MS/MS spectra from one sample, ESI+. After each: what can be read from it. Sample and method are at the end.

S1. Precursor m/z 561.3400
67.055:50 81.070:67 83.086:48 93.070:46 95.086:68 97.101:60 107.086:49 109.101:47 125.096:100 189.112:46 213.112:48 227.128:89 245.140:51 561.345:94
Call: Ion formula probably C30H50NaO8+. This ion alone may not settle the call. Confidence 0.71. Observed at 3.9 min.
Peak formulas, by exact mass: m/z 561.345 C30H50NaO8+ precursor; m/z 245.140 C12H21O5+; m/z 227.128 C12H19O4+; m/z 213.112 C11H17O4+; m/z 189.112 C9H17O4+; m/z 109.101 C8H13+; m/z 107.086 C8H11+; m/z 97.101 C7H13+; m/z 95.086 C7H11+; m/z 93.070 C7H9+; m/z 83.086 C6H11+; m/z 81.070 C6H9+; m/z 67.055 C5H7+

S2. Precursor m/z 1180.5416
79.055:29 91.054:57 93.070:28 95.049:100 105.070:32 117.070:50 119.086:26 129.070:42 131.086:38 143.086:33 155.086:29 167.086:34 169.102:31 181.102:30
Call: By mass alone: 169.102 C13H13+, 155.086 C12H11+, 143.086 C11H11+, 131.086 C10H11+, 129.070 C10H9+, 119.086 C9H11+, 117.070 C9H9+, 105.070 C8H9+, 93.070 C7H9+, 91.054 C7H7+, 79.055 C6H7+. Commonly read as 91.054 (benzyl or tropylium), though other structures fit. Formula: undetermined. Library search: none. Observed at 3.9 min.

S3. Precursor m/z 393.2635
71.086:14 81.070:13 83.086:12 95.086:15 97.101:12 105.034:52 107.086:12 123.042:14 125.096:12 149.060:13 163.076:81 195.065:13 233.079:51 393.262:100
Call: Ion formula probably C23H37O5+. This scan alone may not settle the call. Confidence 0.87. Observed at 3.9 min.
Peak formulas, by exact mass: m/z 393.262 C23H37O5+ precursor; m/z 195.065 C10H11O4+; m/z 163.076 C10H11O2+; m/z 149.060 C9H9O2+; m/z 107.086 C8H11+; m/z 105.034 C7H5O+; m/z 97.101 C7H13+; m/z 95.086 C7H11+; m/z 83.086 C6H11+; m/z 81.070 C6H9+; m/z 71.086 C5H11+

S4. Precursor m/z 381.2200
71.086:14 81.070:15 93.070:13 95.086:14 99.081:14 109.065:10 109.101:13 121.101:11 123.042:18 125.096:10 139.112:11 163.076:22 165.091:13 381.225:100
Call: By mass alone: 121.101 C9H13+, 109.101 C8H13+, 95.086 C7H11+, 93.070 C7H9+, 81.070 C6H9+, 71.086 C5H11+. Formula: undetermined. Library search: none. Observed at 3.9 min.

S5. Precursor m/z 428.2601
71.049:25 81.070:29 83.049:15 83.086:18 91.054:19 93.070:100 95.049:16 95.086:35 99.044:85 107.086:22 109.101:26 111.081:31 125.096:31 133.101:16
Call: Ion formula probably C20H39NNaO7+. This ion alone may not settle the call. Confidence 0.69. Observed at 3.9 min.
Peak formulas, by exact mass: m/z 133.101 C10H13+; m/z 111.081 C7H11O+; m/z 109.101 C8H13+; m/z 107.086 C8H11+; m/z 99.044 C5H7O2+; m/z 95.086 C7H11+; m/z 95.049 C6H7O+; m/z 93.070 C7H9+; m/z 91.054 C7H7+; m/z 83.086 C6H11+; m/z 83.049 C5H7O+; m/z 81.070 C6H9+; m/z 71.049 C4H7O+

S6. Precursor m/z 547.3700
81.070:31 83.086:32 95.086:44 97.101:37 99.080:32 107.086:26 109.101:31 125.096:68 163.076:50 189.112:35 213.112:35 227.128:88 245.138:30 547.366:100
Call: By mass alone: 109.101 C8H13+, 107.086 C8H11+, 97.101 C7H13+, 95.086 C7H11+, 83.086 C6H11+, 81.070 C6H9+. Formula: undetermined. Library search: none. Observed at 3.9 min.

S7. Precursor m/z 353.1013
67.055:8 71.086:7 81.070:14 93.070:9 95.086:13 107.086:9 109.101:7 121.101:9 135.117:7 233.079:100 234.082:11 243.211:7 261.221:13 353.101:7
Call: Ion formula probably C18H18NaO6+. Confidence 0.58. Observed at 3.9 min.
Peak formulas, by exact mass: m/z 353.101 C18H18NaO6+ precursor; m/z 233.079 C11H14NaO4+; m/z 135.117 C10H15+; m/z 121.101 C9H13+; m/z 109.101 C8H13+; m/z 107.086 C8H11+; m/z 95.086 C7H11+; m/z 93.070 C7H9+; m/z 81.070 C6H9+; m/z 71.086 C5H11+; m/z 67.055 C5H7+

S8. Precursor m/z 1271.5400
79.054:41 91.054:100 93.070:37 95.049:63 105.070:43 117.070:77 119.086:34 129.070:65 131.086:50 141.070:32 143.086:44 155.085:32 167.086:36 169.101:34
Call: By mass alone: 169.101 C13H13+, 155.085 C12H11+, 143.086 C11H11+, 141.070 C11H9+, 131.086 C10H11+, 129.070 C10H9+, 119.086 C9H11+, 117.070 C9H9+, 105.070 C8H9+, 93.070 C7H9+, 91.054 C7H7+, 79.054 C6H7+. Commonly read as 91.054 (benzyl or tropylium), though other structures fit. Formula: undetermined. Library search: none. Observed at 3.9 min.

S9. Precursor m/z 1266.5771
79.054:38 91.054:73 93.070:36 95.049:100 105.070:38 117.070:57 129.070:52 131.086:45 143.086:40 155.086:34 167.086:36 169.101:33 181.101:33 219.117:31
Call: By mass alone: 169.101 C13H13+, 155.086 C12H11+, 143.086 C11H11+, 131.086 C10H11+, 129.070 C10H9+, 117.070 C9H9+, 105.070 C8H9+, 93.070 C7H9+, 91.054 C7H7+, 79.054 C6H7+. Commonly read as 91.054 (benzyl or tropylium), though other structures fit. Formula: undetermined. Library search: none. Observed at 3.9 min.

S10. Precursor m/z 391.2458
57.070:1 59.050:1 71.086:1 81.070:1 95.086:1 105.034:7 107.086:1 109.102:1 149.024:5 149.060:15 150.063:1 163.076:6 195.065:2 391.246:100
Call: C21H36NaO5+; most likely C21H36O5 as [M+Na]+. No structure assigned. This scan alone may not settle the call. Confidence 0.87. Observed at 3.9 min.
Peak formulas, by exact mass: m/z 391.246 C21H36NaO5+ precursor; m/z 195.065 C10H11O4+; m/z 163.076 C10H11O2+; m/z 149.060 C9H9O2+; m/z 149.024 C8H5O3+; m/z 109.102 C8H13+; m/z 107.086 C8H11+; m/z 105.034 C7H5O+; m/z 95.086 C7H11+; m/z 81.070 C6H9+; m/z 71.086 C5H11+; m/z 59.050 C3H7O+; m/z 57.070 C4H9+

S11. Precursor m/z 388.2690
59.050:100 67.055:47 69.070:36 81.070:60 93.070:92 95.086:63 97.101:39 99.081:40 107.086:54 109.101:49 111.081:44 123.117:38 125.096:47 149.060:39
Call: C20H38NO6+; most likely C20H34O6 as [M+NH4]+. No structure assigned. Confidence 0.80. Observed at 3.9 min.
Peak formulas, by exact mass: m/z 149.060 C9H9O2+; m/z 123.117 C9H15+; m/z 111.081 C7H11O+; m/z 109.101 C8H13+; m/z 107.086 C8H11+; m/z 99.081 C6H11O+; m/z 97.101 C7H13+; m/z 95.086 C7H11+; m/z 93.070 C7H9+; m/z 81.070 C6H9+; m/z 69.070 C5H9+; m/z 67.055 C5H7+; m/z 59.050 C3H7O+

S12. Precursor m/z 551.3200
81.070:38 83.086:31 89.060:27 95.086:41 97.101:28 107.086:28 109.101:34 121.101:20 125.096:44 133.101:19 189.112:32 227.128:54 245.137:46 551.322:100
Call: Ion formula probably C28H48NaO9+. This ion alone may not settle the call. Confidence 0.65. Observed at 3.9 min.
Peak formulas, by exact mass: m/z 551.322 C28H48NaO9+ precursor; m/z 227.128 C12H19O4+; m/z 189.112 C9H17O4+; m/z 133.101 C10H13+; m/z 121.101 C9H13+; m/z 109.101 C8H13+; m/z 107.086 C8H11+; m/z 97.101 C7H13+; m/z 95.086 C7H11+; m/z 89.060 C4H9O2+; m/z 83.086 C6H11+; m/z 81.070 C6H9+

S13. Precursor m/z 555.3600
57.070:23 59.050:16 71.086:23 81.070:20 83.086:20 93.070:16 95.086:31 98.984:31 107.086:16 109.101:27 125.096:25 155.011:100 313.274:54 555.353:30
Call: By mass alone: 109.101 C8H13+, 107.086 C8H11+, 95.086 C7H11+, 93.070 C7H9+, 83.086 C6H11+, 81.070 C6H9+, 71.086 C5H11+, 59.050 C3H7O+, 57.070 C4H9+. Formula: undetermined. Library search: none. Observed at 3.9 min.

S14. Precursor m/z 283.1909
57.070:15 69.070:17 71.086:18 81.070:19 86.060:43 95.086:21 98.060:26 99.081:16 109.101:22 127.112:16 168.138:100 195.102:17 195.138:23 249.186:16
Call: C16H27O4+; most likely C16H26O4 as [M+H]+. No structure assigned. This scan alone may not settle the call. Confidence 0.87. Observed at 3.9 min.
Peak formulas, by exact mass: m/z 195.138 C12H19O2+; m/z 195.102 C11H15O3+; m/z 127.112 C8H15O+; m/z 109.101 C8H13+; m/z 99.081 C6H11O+; m/z 95.086 C7H11+; m/z 81.070 C6H9+; m/z 71.086 C5H11+; m/z 69.070 C5H9+; m/z 57.070 C4H9+

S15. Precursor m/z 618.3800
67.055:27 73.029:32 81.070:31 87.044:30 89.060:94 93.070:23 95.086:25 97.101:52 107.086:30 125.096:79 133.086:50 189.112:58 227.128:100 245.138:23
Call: Ion formula probably C31H56NO11+. Observed at 4.0 min.
Peak formulas, by exact mass: m/z 245.138 C12H21O5+; m/z 227.128 C12H19O4+; m/z 189.112 C9H17O4+; m/z 133.086 C6H13O3+; m/z 107.086 C8H11+; m/z 97.101 C7H13+; m/z 95.086 C7H11+; m/z 93.070 C7H9+; m/z 89.060 C4H9O2+; m/z 87.044 C4H7O2+; m/z 81.070 C6H9+; m/z 73.029 C3H5O2+; m/z 67.055 C5H7+

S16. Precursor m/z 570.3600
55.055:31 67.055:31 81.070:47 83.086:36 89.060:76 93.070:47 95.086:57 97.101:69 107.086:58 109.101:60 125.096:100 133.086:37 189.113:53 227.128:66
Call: Ion formula probably C30H53NO7P+. This scan alone may not settle the call. Confidence 0.84. Observed at 4.0 min.
Peak formulas, by exact mass: m/z 227.128 C12H19O4+; m/z 189.113 C9H17O4+; m/z 109.101 C8H13+; m/z 107.086 C8H11+; m/z 97.101 C7H13+; m/z 95.086 C7H11+; m/z 93.070 C7H9+; m/z 83.086 C6H11+; m/z 81.070 C6H9+; m/z 67.055 C5H7+; m/z 55.055 C4H7+

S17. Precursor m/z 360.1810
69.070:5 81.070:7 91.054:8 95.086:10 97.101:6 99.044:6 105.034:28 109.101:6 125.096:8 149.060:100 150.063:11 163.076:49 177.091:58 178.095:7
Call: C20H26NO5+; most likely C20H22O5 as [M+NH4]+. No structure assigned. Confidence 0.87. Observed at 4.0 min.
Peak formulas, by exact mass: m/z 177.091 C11H13O2+; m/z 163.076 C10H11O2+; m/z 149.060 C9H9O2+; m/z 109.101 C8H13+; m/z 105.034 C7H5O+; m/z 99.044 C5H7O2+; m/z 97.101 C7H13+; m/z 95.086 C7H11+; m/z 91.054 C7H7+; m/z 81.070 C6H9+; m/z 69.070 C5H9+
Possible structures for C20H22O5 [M+NH4]+ (probability): Di(propylene glycol) dibenzoate, CC(COCC(C)OC(=O)c1ccccc1)OC(=O)c1ccccc1, p=0.05; O=C(CCc1ccccc1)OCCOCCOC(=O)c1ccccc1 (in silico), p=0.05; not listed, p=0.90

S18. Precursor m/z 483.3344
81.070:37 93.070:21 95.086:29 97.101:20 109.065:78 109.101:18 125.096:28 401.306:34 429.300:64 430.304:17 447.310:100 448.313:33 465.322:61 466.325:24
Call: Ion formula probably C27H47O7+. This scan alone may not settle the call. Confidence 0.70. Observed at 4.0 min.
Peak formulas, by exact mass: m/z 465.322 C27H45O6+; m/z 447.310 C27H43O5+; m/z 429.300 C27H41O4+; m/z 401.306 C26H41O3+; m/z 109.101 C8H13+; m/z 109.065 C7H9O+; m/z 97.101 C7H13+; m/z 95.086 C7H11+; m/z 93.070 C7H9+; m/z 81.070 C6H9+

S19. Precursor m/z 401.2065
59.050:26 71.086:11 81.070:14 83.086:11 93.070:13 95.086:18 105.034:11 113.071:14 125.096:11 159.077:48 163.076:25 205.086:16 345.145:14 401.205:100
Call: Ion formula probably C22H29N2O5+. This ion alone may not settle the call. Confidence 0.50. Observed at 4.0 min.
Peak formulas, by exact mass: m/z 401.205 C22H29N2O5+ precursor; m/z 345.145 C18H21N2O5+; m/z 205.086 C12H13O3+; m/z 163.076 C10H11O2+; m/z 159.077 C6H11N2O3+; m/z 113.071 C5H9N2O+; m/z 105.034 C7H5O+; m/z 95.086 C7H11+; m/z 93.070 C7H9+; m/z 83.086 C6H11+; m/z 81.070 C6H9+; m/z 71.086 C5H11+; m/z 59.050 C3H7O+

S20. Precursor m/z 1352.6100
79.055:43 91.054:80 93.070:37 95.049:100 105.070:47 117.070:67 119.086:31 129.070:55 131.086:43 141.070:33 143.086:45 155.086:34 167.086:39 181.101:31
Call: By mass alone: 155.086 C12H11+, 143.086 C11H11+, 141.070 C11H9+, 131.086 C10H11+, 129.070 C10H9+, 119.086 C9H11+, 117.070 C9H9+, 105.070 C8H9+, 93.070 C7H9+, 91.054 C7H7+, 79.055 C6H7+. Commonly read as 91.054 (benzyl or tropylium), though other structures fit. Formula: undetermined. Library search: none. Observed at 4.0 min.

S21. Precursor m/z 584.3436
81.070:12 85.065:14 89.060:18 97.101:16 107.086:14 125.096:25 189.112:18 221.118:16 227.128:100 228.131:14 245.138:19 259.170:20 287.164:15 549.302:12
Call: By mass alone: 107.086 C8H11+, 97.101 C7H13+, 89.060 C4H9O2+, 81.070 C6H9+. Commonly read as 89.060 (polyethylene glycol unit), though other structures fit. Formula candidates: C30H50NO10+ 0.46. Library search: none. Observed at 4.0 min.

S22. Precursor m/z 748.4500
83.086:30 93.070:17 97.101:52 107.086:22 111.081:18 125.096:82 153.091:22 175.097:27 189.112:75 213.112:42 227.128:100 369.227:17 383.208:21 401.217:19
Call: By mass alone: 107.086 C8H11+, 97.101 C7H13+, 93.070 C7H9+, 83.086 C6H11+. Formula candidates: C37H66NO14+ 0.16. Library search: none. Observed at 4.0 min.

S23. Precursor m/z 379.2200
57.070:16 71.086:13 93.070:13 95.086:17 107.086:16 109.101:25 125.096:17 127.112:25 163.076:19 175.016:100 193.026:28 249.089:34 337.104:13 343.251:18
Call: By mass alone: 109.101 C8H13+, 107.086 C8H11+, 95.086 C7H11+, 93.070 C7H9+, 71.086 C5H11+, 57.070 C4H9+. Formula: undetermined. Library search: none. Observed at 4.0 min.

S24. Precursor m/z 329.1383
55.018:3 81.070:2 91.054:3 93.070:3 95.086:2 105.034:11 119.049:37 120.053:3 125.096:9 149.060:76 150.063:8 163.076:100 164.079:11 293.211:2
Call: Tentatively 2-(2-benzoyloxyethoxy)ethyl 4-methylbenzoate, Cc1ccc(C(=O)OCCOCCOC(=O)c2ccccc2)cc1 (C19H20O5, [M+H]+). Likely class: Benzene and substituted derivatives. Confidence 0.61. Observed at 4.0 min.
Peak formulas, by exact mass: m/z 163.076 C10H11O2+; m/z 149.060 C9H9O2+; m/z 119.049 C8H7O+; m/z 105.034 C7H5O+
Possible structures for C19H20O5 [M+H]+ (probability): 2-(2-benzoyloxyethoxy)ethyl 4-methylbenzoate, Cc1ccc(C(=O)OCCOCCOC(=O)c2ccccc2)cc1, p=0.61; not listed, p=0.39

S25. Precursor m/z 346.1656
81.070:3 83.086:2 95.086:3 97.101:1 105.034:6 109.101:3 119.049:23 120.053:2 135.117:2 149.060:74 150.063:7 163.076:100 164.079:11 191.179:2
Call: [M+NH4]+ of C19H20O5; a weak lead is 2-(2-benzoyloxyethoxy)ethyl 4-methylbenzoate, Cc1ccc(C(=O)OCCOCCOC(=O)c2ccccc2)cc1 or something close to it. Likely class: Benzene and substituted derivatives. Confidence 0.51. Observed at 4.0 min.
Peak formulas, by exact mass: m/z 163.076 C10H11O2+; m/z 149.060 C9H9O2+; m/z 119.049 C8H7O+; m/z 105.034 C7H5O+
Possible structures for C19H20O5 [M+NH4]+ (probability): 2-(2-benzoyloxyethoxy)ethyl 4-methylbenzoate, Cc1ccc(C(=O)OCCOCCOC(=O)c2ccccc2)cc1, p=0.39; Cc1cccc(C(=O)OCCOCCOC(=O)c2ccccc2)c1 (in silico), p=0.04; not listed, p=0.57

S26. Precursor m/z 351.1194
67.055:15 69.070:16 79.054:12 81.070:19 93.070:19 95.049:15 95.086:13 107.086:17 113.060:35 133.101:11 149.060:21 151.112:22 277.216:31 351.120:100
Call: Tentatively 2-(2-benzoyloxyethoxy)ethyl 4-methylbenzoate, Cc1ccc(C(=O)OCCOCCOC(=O)c2ccccc2)cc1 (C19H20O5, [M+Na]+). Likely class: Benzene and substituted derivatives. This ion alone may not settle the call. Confidence 0.55. Observed at 4.0 min.
Peak formulas, by exact mass: m/z 351.120 C19H20NaO5+ precursor; m/z 151.112 C10H15O+; m/z 149.060 C9H9O2+; m/z 133.101 C10H13+; m/z 113.060 C6H9O2+; m/z 107.086 C8H11+; m/z 95.086 C7H11+; m/z 95.049 C6H7O+; m/z 93.070 C7H9+; m/z 81.070 C6H9+; m/z 79.054 C6H7+; m/z 69.070 C5H9+; m/z 67.055 C5H7+

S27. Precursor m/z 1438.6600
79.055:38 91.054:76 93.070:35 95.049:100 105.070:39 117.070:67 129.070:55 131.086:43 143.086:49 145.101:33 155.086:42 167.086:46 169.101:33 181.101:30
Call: By mass alone: 169.101 C13H13+, 155.086 C12H11+, 145.101 C11H13+, 143.086 C11H11+, 131.086 C10H11+, 129.070 C10H9+, 117.070 C9H9+, 105.070 C8H9+, 93.070 C7H9+, 91.054 C7H7+, 79.055 C6H7+. Commonly read as 91.054 (benzyl or tropylium), though other structures fit. Formula: undetermined. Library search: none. Observed at 4.0 min.

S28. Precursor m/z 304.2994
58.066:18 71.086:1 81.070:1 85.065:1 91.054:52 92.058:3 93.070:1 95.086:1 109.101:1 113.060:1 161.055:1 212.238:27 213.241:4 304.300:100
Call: [M]+ of C21H38N; a weak lead is Benzododecinium, CCCCCCCCCCCC[N+](C)(C)Cc1ccccc1 or something close to it. Likely class: Benzene and substituted derivatives. Confidence 0.54. Observed at 4.0 min.
Peak formulas, by exact mass: m/z 304.300 C21H38N+ precursor; m/z 212.238 C14H30N+; m/z 91.054 C7H7+; m/z 58.066 C3H8N+
Possible structures for C21H38N [M]+ (probability): Benzododecinium, CCCCCCCCCCCC[N+](C)(C)Cc1ccccc1, p=0.54; not listed, p=0.46

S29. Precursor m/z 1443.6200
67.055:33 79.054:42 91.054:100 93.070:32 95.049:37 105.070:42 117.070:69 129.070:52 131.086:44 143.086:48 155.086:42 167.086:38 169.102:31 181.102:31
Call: By mass alone: 169.102 C13H13+, 155.086 C12H11+, 143.086 C11H11+, 131.086 C10H11+, 129.070 C10H9+, 117.070 C9H9+, 105.070 C8H9+, 93.070 C7H9+, 91.054 C7H7+, 79.054 C6H7+, 67.055 C5H7+. Commonly read as 91.054 (benzyl or tropylium), though other structures fit. Formula: undetermined. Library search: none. Observed at 4.0 min.

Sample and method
Source: Homo sapiens
Acquired on: Q Exactive
Sample: extract: ethanol-water (9:1); material: arm skin swab; time: day 3; method: C18 reverse phase, positive ESI, Q Exactive
